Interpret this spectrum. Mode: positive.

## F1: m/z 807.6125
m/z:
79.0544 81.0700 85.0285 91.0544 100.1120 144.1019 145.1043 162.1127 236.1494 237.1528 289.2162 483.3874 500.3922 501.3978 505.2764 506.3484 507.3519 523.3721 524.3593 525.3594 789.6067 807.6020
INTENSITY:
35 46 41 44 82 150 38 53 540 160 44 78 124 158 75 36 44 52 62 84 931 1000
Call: By mass alone: 162.1127 C7H16NO3+, 144.1019 C7H14NO2+, 100.1120 C6H14N+. tR 563 s.

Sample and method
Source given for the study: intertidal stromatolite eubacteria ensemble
Mass spectrometer: Q Exactive
Preparation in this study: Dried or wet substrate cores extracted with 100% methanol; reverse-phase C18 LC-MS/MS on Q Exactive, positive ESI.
Sample metadata: method: C18 reverse phase, positive ESI, Q Exactive; core depth: top; extract: methanol (100%); material: stromatolite substrate core
Study: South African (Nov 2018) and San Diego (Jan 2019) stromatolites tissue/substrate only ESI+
